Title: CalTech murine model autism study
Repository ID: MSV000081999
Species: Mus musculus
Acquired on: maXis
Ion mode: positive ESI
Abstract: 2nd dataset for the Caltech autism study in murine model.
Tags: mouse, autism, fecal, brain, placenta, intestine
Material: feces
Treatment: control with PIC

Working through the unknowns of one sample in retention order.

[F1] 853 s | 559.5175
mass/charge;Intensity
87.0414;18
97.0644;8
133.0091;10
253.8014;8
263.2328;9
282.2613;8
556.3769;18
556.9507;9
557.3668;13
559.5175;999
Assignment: Ion formula C34H68N2NaO2+; adduct and structure open. This ion alone may not settle the call.

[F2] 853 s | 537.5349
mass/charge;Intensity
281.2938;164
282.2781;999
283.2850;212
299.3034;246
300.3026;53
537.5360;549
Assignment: Ranked ion formulas (unconfirmed): C34H69N2O2+ (score 0.41, explains 61%). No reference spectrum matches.

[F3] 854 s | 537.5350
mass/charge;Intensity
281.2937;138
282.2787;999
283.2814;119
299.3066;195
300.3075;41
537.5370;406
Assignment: Tentatively N-[2-(hexadecanoylamino)ethyl]hexadecanamide, CCCCCCCCCCCCCCCC(=O)NCCNC(=O)CCCCCCCCCCCCCCC or a related isomer (C34H68N2O2, [M+H]+). Likely class: Fatty Acyls.
Peak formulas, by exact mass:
537.5370: C34H69N2O2+ (precursor)
282.2787: C18H36NO+
281.2937: C18H37N2+
Structure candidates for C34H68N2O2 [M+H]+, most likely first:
N-[2-(hexadecanoylamino)ethyl]hexadecanamide, CCCCCCCCCCCCCCCC(=O)NCCNC(=O)CCCCCCCCCCCCCCC: 0.40
something else: 0.60

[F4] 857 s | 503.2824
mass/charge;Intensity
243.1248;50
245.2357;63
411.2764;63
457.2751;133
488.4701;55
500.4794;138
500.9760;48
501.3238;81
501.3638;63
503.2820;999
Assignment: Losses from the precursor: CH2O2 to 457.2751. No formula scored well. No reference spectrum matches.

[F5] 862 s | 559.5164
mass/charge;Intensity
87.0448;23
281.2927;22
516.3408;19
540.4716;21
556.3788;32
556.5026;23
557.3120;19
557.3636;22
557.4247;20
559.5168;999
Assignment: Ion formula C34H68N2NaO2+; adduct and structure open. This ion alone may not settle the call.

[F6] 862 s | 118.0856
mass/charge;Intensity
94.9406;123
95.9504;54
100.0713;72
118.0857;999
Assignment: Ion formula C5H12NO2+; adduct and structure open.

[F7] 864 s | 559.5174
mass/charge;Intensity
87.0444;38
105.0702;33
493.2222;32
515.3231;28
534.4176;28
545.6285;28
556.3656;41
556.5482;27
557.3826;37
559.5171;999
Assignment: Ion formula C34H68N2NaO2+; adduct and structure open. This ion alone may not settle the call.

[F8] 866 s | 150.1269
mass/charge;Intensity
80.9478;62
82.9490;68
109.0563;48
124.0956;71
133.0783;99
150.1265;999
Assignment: Tentative composition C10H16N+.

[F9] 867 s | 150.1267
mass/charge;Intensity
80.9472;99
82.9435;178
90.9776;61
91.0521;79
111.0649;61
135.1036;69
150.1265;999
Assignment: Ion formula C10H16N+; adduct and structure open. A better scan would help confirm this.

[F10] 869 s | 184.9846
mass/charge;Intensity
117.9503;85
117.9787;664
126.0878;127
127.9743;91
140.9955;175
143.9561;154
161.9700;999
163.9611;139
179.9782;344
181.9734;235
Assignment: Reads as inorganic or metal-containing ion.

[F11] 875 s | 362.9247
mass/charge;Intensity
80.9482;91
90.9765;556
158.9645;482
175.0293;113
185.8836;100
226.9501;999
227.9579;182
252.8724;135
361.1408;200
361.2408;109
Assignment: Reads as inorganic or metal-containing ion.

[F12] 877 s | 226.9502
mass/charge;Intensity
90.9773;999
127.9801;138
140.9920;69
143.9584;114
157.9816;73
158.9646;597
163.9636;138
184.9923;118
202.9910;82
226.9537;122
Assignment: Reads as inorganic or metal-containing ion.

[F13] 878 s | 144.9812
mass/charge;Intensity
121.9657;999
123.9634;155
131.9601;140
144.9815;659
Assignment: Reads as inorganic or metal-containing ion.

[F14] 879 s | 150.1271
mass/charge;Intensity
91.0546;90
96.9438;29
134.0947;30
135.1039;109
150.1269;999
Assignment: Ion formula C10H16N+; adduct and structure open. A better scan would help confirm this.
Peak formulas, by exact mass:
150.1269: C10H16N+ (precursor)
135.1039: C9H13N+•
91.0546: C7H7+ (loss of C3H9N)
Structure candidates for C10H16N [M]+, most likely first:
N,N,N,3-tetramethylanilinium, Cc1cccc([N+](C)(C)C)c1: 0.17
trimethyl-(2-methylphenyl)azanium, Cc1ccccc1[N+](C)(C)C: 0.06
trimethyl-(4-methylphenyl)azanium, Cc1ccc([N+](C)(C)C)cc1: 0.06
something else: 0.71

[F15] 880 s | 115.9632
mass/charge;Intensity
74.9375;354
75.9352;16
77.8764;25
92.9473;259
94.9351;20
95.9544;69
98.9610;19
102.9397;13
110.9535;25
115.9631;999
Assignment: Reads as inorganic or metal-containing ion.

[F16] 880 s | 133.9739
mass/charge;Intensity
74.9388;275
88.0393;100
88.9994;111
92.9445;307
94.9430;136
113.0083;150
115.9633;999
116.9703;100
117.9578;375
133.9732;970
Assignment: Reads as inorganic or metal-containing ion.

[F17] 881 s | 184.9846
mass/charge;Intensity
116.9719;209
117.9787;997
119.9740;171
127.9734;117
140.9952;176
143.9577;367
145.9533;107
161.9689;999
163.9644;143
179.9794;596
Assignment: Reads as inorganic or metal-containing ion.

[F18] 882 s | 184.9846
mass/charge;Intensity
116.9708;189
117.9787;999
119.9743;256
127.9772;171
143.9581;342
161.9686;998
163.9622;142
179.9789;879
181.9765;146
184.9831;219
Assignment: Reads as inorganic or metal-containing ion.

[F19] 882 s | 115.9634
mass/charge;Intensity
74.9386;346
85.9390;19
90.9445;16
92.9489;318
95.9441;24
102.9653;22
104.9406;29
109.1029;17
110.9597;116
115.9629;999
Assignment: Reads as inorganic or metal-containing ion.

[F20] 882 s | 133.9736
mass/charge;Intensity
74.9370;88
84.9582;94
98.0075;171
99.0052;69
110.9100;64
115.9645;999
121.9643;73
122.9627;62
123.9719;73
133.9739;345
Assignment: Reads as inorganic or metal-containing ion.

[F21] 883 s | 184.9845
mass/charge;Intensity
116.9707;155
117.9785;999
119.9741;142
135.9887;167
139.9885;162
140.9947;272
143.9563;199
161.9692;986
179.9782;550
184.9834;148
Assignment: Reads as inorganic or metal-containing ion.

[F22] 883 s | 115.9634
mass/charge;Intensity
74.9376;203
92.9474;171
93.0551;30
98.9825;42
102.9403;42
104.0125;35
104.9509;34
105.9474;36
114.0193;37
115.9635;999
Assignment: Reads as inorganic or metal-containing ion.

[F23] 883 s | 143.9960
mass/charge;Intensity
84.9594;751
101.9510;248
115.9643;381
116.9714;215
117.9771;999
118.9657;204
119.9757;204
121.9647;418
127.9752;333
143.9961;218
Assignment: Reads as inorganic or metal-containing ion.

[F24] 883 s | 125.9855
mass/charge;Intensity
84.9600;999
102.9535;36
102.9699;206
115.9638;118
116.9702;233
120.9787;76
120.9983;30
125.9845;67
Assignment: Reads as inorganic or metal-containing ion.

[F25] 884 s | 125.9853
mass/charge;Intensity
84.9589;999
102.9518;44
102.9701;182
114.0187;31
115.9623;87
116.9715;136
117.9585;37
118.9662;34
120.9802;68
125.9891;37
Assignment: Reads as inorganic or metal-containing ion.

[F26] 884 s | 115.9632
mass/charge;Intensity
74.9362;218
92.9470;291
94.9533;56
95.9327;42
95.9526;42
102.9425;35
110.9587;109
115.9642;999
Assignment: Reads as inorganic or metal-containing ion.

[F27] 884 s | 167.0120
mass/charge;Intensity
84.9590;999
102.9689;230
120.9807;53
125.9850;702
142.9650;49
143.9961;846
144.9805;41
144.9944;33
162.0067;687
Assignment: Reads as inorganic or metal-containing ion.

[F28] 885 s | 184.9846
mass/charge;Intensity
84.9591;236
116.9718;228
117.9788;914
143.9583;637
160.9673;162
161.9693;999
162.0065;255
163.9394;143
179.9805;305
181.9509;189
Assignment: Reads as inorganic or metal-containing ion.

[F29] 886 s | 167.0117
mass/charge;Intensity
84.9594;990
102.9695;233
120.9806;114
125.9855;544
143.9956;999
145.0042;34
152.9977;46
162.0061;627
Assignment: Reads as inorganic or metal-containing ion.

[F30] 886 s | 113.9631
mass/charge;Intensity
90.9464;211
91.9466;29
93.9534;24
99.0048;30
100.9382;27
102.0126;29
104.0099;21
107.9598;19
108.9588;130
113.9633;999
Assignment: Reads as inorganic or metal-containing ion.

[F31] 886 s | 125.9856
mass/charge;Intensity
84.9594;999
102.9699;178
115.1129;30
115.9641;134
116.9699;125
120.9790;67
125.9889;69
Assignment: Reads as inorganic or metal-containing ion.

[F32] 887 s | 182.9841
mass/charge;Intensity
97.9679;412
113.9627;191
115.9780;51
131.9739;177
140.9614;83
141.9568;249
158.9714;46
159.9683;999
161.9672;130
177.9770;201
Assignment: Reads as inorganic or metal-containing ion.

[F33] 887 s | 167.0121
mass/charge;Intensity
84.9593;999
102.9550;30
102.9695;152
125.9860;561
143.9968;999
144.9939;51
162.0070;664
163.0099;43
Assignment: Reads as inorganic or metal-containing ion.

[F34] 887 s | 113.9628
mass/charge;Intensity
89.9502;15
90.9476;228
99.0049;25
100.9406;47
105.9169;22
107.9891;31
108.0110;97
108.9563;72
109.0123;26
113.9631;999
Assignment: Reads as inorganic or metal-containing ion.
